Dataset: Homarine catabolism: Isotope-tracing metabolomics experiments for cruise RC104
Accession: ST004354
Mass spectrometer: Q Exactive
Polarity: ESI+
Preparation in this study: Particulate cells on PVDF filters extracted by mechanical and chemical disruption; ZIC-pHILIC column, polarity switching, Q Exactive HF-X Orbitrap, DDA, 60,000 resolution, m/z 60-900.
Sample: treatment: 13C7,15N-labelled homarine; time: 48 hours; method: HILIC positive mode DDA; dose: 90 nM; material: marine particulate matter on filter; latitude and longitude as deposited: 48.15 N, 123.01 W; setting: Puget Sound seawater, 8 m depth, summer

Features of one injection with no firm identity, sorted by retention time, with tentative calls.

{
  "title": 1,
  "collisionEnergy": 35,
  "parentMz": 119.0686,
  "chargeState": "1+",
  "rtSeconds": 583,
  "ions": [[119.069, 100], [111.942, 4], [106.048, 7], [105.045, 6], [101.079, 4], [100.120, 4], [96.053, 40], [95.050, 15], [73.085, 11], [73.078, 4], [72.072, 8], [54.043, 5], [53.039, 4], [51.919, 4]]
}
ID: Best ion formula, uncertain: C8H8N+. What was isolated is the M+1 isotope of that ion.

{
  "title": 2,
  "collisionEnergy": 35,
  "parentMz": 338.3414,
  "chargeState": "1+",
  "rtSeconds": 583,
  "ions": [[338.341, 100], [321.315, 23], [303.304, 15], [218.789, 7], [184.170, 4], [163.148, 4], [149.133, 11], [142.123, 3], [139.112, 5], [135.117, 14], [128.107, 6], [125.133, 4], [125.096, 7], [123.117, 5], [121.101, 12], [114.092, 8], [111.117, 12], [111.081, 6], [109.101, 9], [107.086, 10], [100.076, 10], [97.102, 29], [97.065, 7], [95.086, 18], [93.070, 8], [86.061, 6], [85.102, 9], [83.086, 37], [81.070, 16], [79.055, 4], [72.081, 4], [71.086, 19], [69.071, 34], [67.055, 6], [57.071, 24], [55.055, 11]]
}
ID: C22H44NO+; most likely C22H43NO as [M+H]+. No structure assigned. (p = 0.94).
Peak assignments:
- 55.055 C4H7+
- 57.071 C4H9+
- 67.055 C5H7+
- 69.071 C5H9+
- 71.086 C5H11+
- 72.081 C4H10N+
- 79.055 C6H7+
- 81.070 C6H9+
- 83.086 C6H11+
- 85.102 C6H13+
- 86.061 C4H8NO+
- 93.070 C7H9+
- 95.086 C7H11+
- 97.065 C6H9O+
- 97.102 C7H13+
- 100.076 C5H10NO+
- 107.086 C8H11+
- 109.101 C8H13+
- 111.081 C7H11O+
- 111.117 C8H15+
- 114.092 C6H12NO+
- 121.101 C9H13+
- 123.117 C9H15+
- 125.096 C8H13O+
- 125.133 C9H17+
- 128.107 C7H14NO+
- 135.117 C10H15+
- 139.112 C9H15O+
- 142.123 C8H16NO+
- 149.133 C11H17+
- 163.148 C12H19+
- 184.170 C11H22NO+
- 321.315 C22H41O+
- 338.341 precursor

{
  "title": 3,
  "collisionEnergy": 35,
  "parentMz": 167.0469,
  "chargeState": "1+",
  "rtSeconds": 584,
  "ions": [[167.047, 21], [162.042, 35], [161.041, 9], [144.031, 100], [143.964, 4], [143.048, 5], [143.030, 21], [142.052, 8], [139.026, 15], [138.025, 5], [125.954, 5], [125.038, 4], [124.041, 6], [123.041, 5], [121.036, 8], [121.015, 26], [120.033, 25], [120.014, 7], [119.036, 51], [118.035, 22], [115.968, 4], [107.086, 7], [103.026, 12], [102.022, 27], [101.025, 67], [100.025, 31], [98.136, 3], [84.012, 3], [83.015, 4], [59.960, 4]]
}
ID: Not annotated.

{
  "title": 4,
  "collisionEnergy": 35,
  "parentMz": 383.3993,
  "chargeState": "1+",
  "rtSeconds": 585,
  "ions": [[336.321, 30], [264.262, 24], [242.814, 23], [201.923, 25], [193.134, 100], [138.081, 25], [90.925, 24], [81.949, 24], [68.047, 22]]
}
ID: Ranked ion formulas (unconfirmed): C24H51N2O+, score 0.23.

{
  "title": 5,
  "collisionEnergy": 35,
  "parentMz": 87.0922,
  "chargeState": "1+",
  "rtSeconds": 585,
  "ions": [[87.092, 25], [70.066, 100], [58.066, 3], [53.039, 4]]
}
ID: C4H11N2+; most likely C4H10N2 as [M+H]+. No structure assigned. (p = 0.87).
Peak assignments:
- 70.066 C4H8N+
- 87.092 precursor

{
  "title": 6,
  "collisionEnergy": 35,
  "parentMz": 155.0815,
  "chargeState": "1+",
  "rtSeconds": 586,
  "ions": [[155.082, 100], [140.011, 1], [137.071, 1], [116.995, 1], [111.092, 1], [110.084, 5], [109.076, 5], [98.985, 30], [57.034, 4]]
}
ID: C7H11N2O2+; most likely C7H10N2O2 as [M+H]+. No structure assigned.

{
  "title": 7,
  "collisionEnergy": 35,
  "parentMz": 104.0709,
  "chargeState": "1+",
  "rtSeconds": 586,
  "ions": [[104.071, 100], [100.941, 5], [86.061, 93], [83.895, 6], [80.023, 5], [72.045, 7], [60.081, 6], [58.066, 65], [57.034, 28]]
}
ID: Tentatively 3-aminoisobutanoic acid, CC(CN)C(=O)O or a related isomer (C4H9NO2, [M+H]+). (p = 0.56).
Structure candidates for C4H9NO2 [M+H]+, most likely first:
- 3-aminoisobutanoic acid, CC(CN)C(=O)O, p=34%
- not listed, p=66%
Peak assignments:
- 57.034 C3H5O+
- 58.066 C3H8N+
- 60.081 C3H10N+
- 72.045 C3H6NO+
- 86.061 C4H8NO+
- 104.071 precursor

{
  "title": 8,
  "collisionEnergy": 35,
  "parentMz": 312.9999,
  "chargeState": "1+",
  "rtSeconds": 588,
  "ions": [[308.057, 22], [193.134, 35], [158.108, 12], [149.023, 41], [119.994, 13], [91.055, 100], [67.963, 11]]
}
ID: Fragments with one fitting formula: 149.023 C8H5O3+, 91.055 C7H7+. Commonly read as 149.023 (phthalate), 91.055 (benzyl or tropylium), though other structures fit.

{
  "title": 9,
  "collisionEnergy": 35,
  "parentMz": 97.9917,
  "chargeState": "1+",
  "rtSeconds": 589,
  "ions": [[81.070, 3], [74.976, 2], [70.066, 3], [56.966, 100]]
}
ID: Likely inorganic or metal-containing ion. (p = 0.80)

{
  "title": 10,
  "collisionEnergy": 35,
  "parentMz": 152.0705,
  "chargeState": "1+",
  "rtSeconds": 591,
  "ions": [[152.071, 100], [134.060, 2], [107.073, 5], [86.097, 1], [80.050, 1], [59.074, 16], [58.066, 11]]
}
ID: C8H10NO2+; most likely C8H9NO2 as [M+H]+. No structure assigned. The spectrum may be mixed.

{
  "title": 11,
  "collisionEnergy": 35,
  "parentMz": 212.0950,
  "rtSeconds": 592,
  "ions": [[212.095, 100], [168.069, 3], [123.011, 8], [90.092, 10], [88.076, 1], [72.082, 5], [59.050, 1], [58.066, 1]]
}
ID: Composition C7H18NO4S+; not identified further. (p = 1.00).
Structure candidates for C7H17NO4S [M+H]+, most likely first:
- C[N+](C)(CCO)CCCS(=O)(=O)[O-], p=30%
- not listed, p=70%
Peak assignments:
- 58.066 C3H8N+
- 59.050 C3H7O+
- 72.082 C4H10N+
- 88.076 C4H10NO+
- 90.092 C4H12NO+
- 123.011 C3H7O3S+
- 168.069 C5H14NO3S+
- 212.095 precursor

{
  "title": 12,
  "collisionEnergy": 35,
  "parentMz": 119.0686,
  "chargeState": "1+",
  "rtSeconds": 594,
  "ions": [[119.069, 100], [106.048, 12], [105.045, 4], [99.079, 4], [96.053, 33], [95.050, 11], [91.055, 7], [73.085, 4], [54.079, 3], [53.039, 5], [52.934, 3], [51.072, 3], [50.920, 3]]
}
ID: Best ion formula, uncertain: C8H8N+. What was isolated is the M+1 isotope of that ion.

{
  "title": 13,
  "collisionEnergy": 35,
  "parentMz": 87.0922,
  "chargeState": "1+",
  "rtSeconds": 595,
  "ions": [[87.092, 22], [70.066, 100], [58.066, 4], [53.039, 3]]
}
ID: C4H11N2+; most likely C4H10N2 as [M+H]+. No structure assigned. (p = 0.85).
Structure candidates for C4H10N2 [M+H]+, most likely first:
- 2-methylprop-1-ene-1,1-diamine, CC(C)=C(N)N, p=11%
- 1-imino-2-methylpropan-2-amine, CC(C)(N)C=N, p=4%
- but-3-ene-1,1-diamine, C=CCC(N)N, p=4%
- 2-(methylideneamino)propan-2-amine, C=NC(C)(C)N, p=4%
- pyrrolidin-3-amine, NC1CCNC1, p=3%
- not listed, p=74%
Peak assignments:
- 70.066 C4H8N+
- 87.092 precursor

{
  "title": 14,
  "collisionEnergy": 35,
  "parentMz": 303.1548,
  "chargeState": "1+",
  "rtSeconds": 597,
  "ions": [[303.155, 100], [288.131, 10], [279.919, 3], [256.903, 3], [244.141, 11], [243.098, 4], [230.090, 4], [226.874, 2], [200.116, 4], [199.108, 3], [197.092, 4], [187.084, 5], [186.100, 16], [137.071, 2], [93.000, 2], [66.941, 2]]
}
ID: Tentatively COC1=C(NCC(C)O)CC(O)(CO)CC1=NCC(=O)O or a related isomer (C13H22N2O6, [M+H]+). Class: Carboxylic acids and derivatives. (p = 0.52).
Structure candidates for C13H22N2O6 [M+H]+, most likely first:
- Palythinol, COC1=C(NC(C)CO)CC(O)(CO)CC1=NCC(=O)O, p=30%
- COC1=C(NCC(C)O)CC(O)(CO)CC1=NCC(=O)O, p=19%
- CN=C1CC(O)(CO)CC(NC(C(=O)O)C(C)O)=C1OC, p=9%
- not listed, p=42%
Peak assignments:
- 137.071 C7H9N2O+
- 197.092 C9H13N2O3+
- 199.108 C9H15N2O3+
- 230.090 C9H14N2O5+•
- 243.098 C10H15N2O5+
- 303.155 precursor

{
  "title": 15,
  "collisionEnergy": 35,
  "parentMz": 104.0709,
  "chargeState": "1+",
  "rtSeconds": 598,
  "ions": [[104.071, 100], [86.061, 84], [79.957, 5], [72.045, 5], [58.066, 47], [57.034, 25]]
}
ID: Likely 3-aminoisobutanoic acid, CC(CN)C(=O)O (C4H9NO2, [M+H]+). (p = 0.80).
Structure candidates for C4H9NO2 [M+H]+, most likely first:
- 3-aminoisobutanoic acid, CC(CN)C(=O)O, p=80%
- not listed, p=20%
Peak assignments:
- 57.034 C3H5O+
- 58.066 C3H8N+
- 72.045 C3H6NO+
- 86.061 C4H8NO+
- 104.071 precursor

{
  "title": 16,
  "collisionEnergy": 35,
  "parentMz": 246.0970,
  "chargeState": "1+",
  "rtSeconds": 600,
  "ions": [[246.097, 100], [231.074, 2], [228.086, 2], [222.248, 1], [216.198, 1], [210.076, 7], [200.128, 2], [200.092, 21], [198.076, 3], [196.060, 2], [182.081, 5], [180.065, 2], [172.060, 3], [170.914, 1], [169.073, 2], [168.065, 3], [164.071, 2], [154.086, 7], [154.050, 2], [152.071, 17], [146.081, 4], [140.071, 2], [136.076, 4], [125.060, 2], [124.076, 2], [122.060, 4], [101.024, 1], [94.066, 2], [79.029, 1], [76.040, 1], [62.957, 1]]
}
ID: Tentatively Mycosporine glycine, COC1=C(NCC(=O)O)CC(O)(CO)CC1=O (C10H15NO6, [M+H]+). (p = 0.52).
Structure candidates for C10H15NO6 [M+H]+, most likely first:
- Mycosporine glycine, COC1=C(NCC(=O)O)CC(O)(CO)CC1=O, p=52%
- not listed, p=48%
Peak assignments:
- 76.040 C2H6NO2+
- 94.066 C6H8N+
- 101.024 C4H5O3+
- 122.060 C7H8NO+
- 124.076 C7H10NO+
- 125.060 C7H9O2+
- 136.076 C8H10NO+
- 140.071 C7H10NO2+
- 146.081 C6H12NO3+
- 152.071 C8H10NO2+
- 154.050 C7H8NO3+
- 154.086 C8H12NO2+
- 164.071 C9H10NO2+
- 168.065 C8H10NO3+
- 169.073 C8H11NO3+•
- 172.060 C7H10NO4+
- 182.081 C9H12NO3+
- 196.060 C9H10NO4+
- 198.076 C9H12NO4+
- 200.092 C9H14NO4+
- 210.076 C10H12NO4+
- 228.086 C10H14NO5+
- 246.097 precursor
